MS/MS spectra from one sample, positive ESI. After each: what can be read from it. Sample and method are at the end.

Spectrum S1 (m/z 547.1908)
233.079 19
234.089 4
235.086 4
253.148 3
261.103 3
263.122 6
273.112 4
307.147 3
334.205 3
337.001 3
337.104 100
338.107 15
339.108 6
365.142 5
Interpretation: Formula candidates: C26H31N2O11+ (93% of fragment height). RT = 3.9 min

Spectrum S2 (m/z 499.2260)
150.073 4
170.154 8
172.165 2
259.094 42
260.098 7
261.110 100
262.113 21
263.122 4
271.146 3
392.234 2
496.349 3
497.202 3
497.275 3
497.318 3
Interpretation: Ion formula probably C26H36NaO8+. A better scan would help confirm this. RT = 4.2 min

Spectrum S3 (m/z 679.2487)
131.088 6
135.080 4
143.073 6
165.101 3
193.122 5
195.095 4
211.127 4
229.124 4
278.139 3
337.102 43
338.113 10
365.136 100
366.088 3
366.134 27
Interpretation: Ion formula probably C35H35N8O5S+. A better scan would help confirm this. RT = 3.7 min.
Chance of each structure for C35H34N8O5S [M+H]+: [C-]#[N+]C(=Cc1cc2c(s1)-c1ccc(N(C)CCOC(=O)NCc3ccc(COc4nc(N)nc5nc[nH]c45)cc3)cc1C2(C)C)C(=O)OC, p=0.18; COC(=O)C(C#N)=Cc1cc2c(s1)-c1ccc(N(C)CCOC(=O)NCc3ccc(COc4nc(N)nc5nc[nH]c45)cc3)cc1C2(C)C, p=0.10; other, p=0.72
Annotated peaks: 135.080: C9H11O+; 131.088: C7H15S+

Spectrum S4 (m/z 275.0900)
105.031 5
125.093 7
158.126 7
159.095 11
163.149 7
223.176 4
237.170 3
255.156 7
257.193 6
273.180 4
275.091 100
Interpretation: Composition C13H16NaO5+; not identified further. Another ion of the same compound would help confirm this. RT = 4.3 min

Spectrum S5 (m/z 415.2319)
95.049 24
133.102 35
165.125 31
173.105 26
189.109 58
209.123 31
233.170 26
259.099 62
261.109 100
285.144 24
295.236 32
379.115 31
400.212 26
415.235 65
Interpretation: Ion formula probably C21H35O8+. Another ion of the same compound would help confirm this. Some main peaks are unassigned, so the spectrum may be mixed. RT = 4.3 min

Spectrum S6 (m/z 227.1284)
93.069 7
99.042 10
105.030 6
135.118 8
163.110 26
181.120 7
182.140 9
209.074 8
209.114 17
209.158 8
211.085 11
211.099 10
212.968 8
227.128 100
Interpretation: Composition C12H19O4+; not identified further. A better scan would help confirm this. RT = 3.7 min

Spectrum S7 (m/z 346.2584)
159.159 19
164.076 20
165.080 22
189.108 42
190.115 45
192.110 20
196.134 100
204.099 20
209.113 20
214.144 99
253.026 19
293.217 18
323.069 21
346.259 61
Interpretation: Composition C18H36NO5+; not identified further. A better scan would help confirm this. Some main peaks are unassigned, so the spectrum may be mixed. RT = 4.1 min

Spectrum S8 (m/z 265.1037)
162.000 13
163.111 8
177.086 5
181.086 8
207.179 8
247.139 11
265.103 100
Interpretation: Ion formula probably C12H18NaO5+. Another ion of the same compound would help confirm this. RT = 3.5 min

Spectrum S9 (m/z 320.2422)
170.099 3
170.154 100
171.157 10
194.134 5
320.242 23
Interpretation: Tentatively N-[2-[2-[2-(2-hydroxyethoxy)ethoxy]ethoxy]ethyl]octanamide, CCCCCCCC(=O)NCCOCCOCCOCCO (C16H33NO5, [M+H]+). Likely class: Carboxylic acids and derivatives. RT = 3.9 min.
Chance of each structure for C16H33NO5 [M+H]+: N-[2-[2-[2-(2-hydroxyethoxy)ethoxy]ethoxy]ethyl]octanamide, CCCCCCCC(=O)NCCOCCOCCOCCO, p=0.60; other, p=0.40
Annotated peaks: 320.242: precursor; 170.154: C10H20NO+

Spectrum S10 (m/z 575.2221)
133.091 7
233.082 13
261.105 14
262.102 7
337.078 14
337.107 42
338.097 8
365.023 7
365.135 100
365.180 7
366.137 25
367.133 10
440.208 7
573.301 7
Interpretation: Ion C31H36NaO9+, likely [M+Na]+ of C31H36O9; structure open. A better scan would help confirm this. RT = 3.9 min.
Annotated peaks: 365.023: C17H10NaO8+; 233.082: C13H13O4+

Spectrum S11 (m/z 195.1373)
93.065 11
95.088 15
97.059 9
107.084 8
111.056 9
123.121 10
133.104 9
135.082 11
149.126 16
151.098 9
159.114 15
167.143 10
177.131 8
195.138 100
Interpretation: Ion C12H19O2+, likely [M+H]+ of C12H18O2; structure open. RT = 4.2 min

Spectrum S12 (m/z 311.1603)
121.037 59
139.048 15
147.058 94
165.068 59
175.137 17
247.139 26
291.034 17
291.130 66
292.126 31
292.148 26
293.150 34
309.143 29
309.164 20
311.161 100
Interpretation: Losses from the precursor: H2O to 293.150. RT = 3.5 min

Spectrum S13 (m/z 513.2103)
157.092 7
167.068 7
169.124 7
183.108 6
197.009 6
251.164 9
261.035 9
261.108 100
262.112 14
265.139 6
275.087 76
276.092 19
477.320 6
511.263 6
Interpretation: Ion C26H34NaO9+, likely [M+Na]+ of C26H34O9; structure open. A better scan would help confirm this. RT = 4.2 min.
Annotated peaks: 265.139: C13H22NaO4+; 261.108: C13H18NaO4+; 197.009: C8H5O6+; 167.068: C7H12NaO3+

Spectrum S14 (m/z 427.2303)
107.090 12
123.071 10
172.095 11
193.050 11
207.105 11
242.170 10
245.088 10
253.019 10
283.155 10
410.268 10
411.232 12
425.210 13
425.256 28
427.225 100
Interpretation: Composition C20H36NaO8+; not identified further. Another ion of the same compound would help confirm this. RT = 4.2 min

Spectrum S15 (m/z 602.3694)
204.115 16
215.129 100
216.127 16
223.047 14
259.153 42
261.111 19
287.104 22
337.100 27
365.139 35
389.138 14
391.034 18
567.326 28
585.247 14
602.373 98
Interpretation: Ion C27H56NO13+, likely [M+NH4]+ of C27H52O13; structure open. A better scan would help confirm this. RT = 3.9 min.
Chance of each structure for C27H52O13 [M+NH4]+: O=C(O)CCCCCCCC(=O)OCCOCCOCCOCCOCCOCCOCCOCCOCCO (in silico), p=0.16; other, p=0.84
Annotated peaks: 602.373: precursor; 337.100: C9H21O13+; 261.111: C15H17O4+; 259.153: C13H23O5+; 223.047: C7H11O8+; 215.129: C11H19O4+

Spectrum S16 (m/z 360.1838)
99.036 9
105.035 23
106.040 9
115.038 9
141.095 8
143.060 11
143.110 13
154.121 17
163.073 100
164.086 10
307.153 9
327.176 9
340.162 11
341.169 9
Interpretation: Composition C20H26NO5+; not identified further. A better scan would help confirm this. Some main peaks are unassigned, so the spectrum may be mixed. RT = 3.5 min

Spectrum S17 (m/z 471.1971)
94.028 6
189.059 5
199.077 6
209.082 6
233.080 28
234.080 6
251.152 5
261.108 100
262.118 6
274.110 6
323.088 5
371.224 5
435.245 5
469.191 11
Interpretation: Ion C24H32NaO8+, likely [M+Na]+ of C24H32O8; structure open. A better scan would help confirm this. RT = 4.0 min.
Annotated peaks: 323.088: C17H16NaO5+; 261.108: C13H18NaO4+; 209.082: C11H13O4+; 199.077: C13H11O2+

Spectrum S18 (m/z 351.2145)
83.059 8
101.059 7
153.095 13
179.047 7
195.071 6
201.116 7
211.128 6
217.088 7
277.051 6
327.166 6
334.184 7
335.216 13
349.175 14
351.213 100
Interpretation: Ion formula probably C20H31O5+. A better scan would help confirm this. RT = 3.8 min

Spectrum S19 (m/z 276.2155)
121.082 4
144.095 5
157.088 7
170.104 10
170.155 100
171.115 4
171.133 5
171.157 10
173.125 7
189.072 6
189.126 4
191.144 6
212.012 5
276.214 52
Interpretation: [M+H]+ of C14H29NO4, probably N-[2-[2-(2-hydroxyethoxy)ethoxy]ethyl]octanamide, CCCCCCCC(=O)NCCOCCOCCO. Likely class: Carboxylic acids and derivatives. A better scan would help confirm this. RT = 3.9 min.
Chance of each structure for C14H29NO4 [M+H]+: N-[2-[2-(2-hydroxyethoxy)ethoxy]ethyl]octanamide, CCCCCCCC(=O)NCCOCCOCCO, p=0.74; other, p=0.26
Annotated peaks: 276.214: precursor; 191.144: C13H19O+ loss of CH11NO3; 170.155: C10H20NO+

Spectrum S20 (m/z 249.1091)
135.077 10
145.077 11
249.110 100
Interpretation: Ion formula probably C12H18NaO4+. Another ion of the same compound would help confirm this. RT = 3.7 min

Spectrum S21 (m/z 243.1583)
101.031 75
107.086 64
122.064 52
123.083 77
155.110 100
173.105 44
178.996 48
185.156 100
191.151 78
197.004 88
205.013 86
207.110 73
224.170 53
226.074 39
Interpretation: Ion formula probably C13H23O4+. A better scan would help confirm this. Some main peaks are unassigned, so the spectrum may be mixed. RT = 3.7 min

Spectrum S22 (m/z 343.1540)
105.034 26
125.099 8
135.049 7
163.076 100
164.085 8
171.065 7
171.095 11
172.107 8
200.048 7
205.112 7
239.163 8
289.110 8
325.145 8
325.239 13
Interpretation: [M+H]+ of C20H22O5; probably Di(propylene glycol) dibenzoate, CC(COCC(C)OC(=O)c1ccccc1)OC(=O)c1ccccc1 or a near isomer. RT = 4.1 min.
Chance of each structure for C20H22O5 [M+H]+: Di(propylene glycol) dibenzoate, CC(COCC(C)OC(=O)c1ccccc1)OC(=O)c1ccccc1, p=0.43; 2-(2-benzoyloxypropoxy)propyl benzoate, CC(COC(=O)c1ccccc1)OCC(C)OC(=O)c1ccccc1, p=0.06; 3-(3-benzoyloxypropoxy)propyl benzoate, O=C(OCCCOCCCOC(=O)c1ccccc1)c1ccccc1, p=0.05; other, p=0.46
Annotated peaks: 325.145: C20H21O4+ loss of H2O; 289.110: C16H17O5+ loss of C4H6; 171.065: C8H11O4+; 163.076: C10H11O2+; 105.034: C7H5O+

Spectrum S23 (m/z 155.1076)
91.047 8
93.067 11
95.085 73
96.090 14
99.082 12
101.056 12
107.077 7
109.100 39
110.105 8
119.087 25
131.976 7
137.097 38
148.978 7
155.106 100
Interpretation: Ion C9H15O2+, likely [M+H]+ of C9H14O2; structure open. RT = 3.8 min.
Chance of each structure for C9H14O2 [M+H]+: Octahydrocoumarin, trans-(-)-, O=C1CCC2CCCCC2O1, p=0.05; 3a-methyl-3,4,5,6,7,7a-hexahydro-1-benzofuran-2-one, CC12CCCCC1OC(=O)C2, p=0.04; Levodione, CC1CC(=O)CC(C)(C)C1=O, p=0.03; other, p=0.88
Annotated peaks: 155.106: precursor; 137.097: C9H13O+ loss of H2O; 119.087: C9H11+ loss of 2 H2O; 109.100: C8H13+ loss of CH2O2; 99.082: C6H11O+ loss of C3H4O; 95.085: C7H11+ loss of C2H4O2

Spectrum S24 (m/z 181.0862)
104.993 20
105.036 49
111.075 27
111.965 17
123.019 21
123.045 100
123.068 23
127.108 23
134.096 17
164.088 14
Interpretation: Composition C10H13O3+; not identified further. A better scan would help confirm this. Some main peaks are unassigned, so the spectrum may be mixed. RT = 3.5 min

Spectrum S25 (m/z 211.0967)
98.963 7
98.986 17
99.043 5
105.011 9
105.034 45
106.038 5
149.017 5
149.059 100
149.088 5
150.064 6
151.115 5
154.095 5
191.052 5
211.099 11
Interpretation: [M+H]+ of C11H14O4, probably 2-(2-Hydroxyethoxy)ethyl benzoate, O=C(OCCOCCO)c1ccccc1. Likely class: Benzene and substituted derivatives. A better scan would help confirm this. RT = 3.8 min.
Chance of each structure for C11H14O4 [M+H]+: 2-(2-Hydroxyethoxy)ethyl benzoate, O=C(OCCOCCO)c1ccccc1, p=0.77; other, p=0.23
Annotated peaks: 211.099: precursor; 149.059: C9H9O2+ loss of C2H6O2; 105.034: C7H5O+ benzoyl; 99.043: C5H7O2+

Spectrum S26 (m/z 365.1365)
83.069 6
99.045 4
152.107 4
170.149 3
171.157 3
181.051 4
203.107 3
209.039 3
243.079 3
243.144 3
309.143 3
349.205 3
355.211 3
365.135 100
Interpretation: Composition C20H22NaO5+; not identified further. Another ion of the same compound would help confirm this. RT = 4.2 min

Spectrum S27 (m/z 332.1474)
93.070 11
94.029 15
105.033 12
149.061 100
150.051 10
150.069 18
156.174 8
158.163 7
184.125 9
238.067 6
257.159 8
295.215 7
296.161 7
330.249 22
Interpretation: Composition C18H22NO5+; not identified further. A better scan would help confirm this. RT = 3.9 min.
Chance of each structure for C18H18O5 [M+NH4]+: Diethylene glycol dibenzoate, O=C(OCCOCCOC(=O)c1ccccc1)c1ccccc1, p=0.11; other, p=0.89
Annotated peaks: 149.061: C9H9O2+; 105.033: C7H5O+; 94.029: C5H4NO+; 93.070: C7H9+

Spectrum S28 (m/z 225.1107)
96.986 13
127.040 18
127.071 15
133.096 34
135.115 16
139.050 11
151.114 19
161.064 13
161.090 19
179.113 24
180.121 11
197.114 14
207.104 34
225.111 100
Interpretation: Composition C12H17O4+; not identified further. A better scan would help confirm this. Some main peaks are unassigned, so the spectrum may be mixed. RT = 3.5 min

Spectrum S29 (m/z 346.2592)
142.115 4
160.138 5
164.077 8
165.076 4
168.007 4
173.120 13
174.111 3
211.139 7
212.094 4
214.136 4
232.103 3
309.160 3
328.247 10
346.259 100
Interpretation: Ion formula probably C18H36NO5+. A better scan would help confirm this. RT = 3.5 min

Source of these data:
Organism or sample type: Homo sapiens
MS platform: maXis
Preparation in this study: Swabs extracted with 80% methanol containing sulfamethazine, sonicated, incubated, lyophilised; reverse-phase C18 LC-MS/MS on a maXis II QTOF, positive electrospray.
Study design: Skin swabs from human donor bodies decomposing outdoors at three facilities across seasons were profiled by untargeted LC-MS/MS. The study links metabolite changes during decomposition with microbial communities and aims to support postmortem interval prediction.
Sample: method: reverse phase C18, positive ESI, maXis II; extract: 80% methanol; treatment: decomposition of donor body outdoors; material: skin swab; clinical group: deceased
Data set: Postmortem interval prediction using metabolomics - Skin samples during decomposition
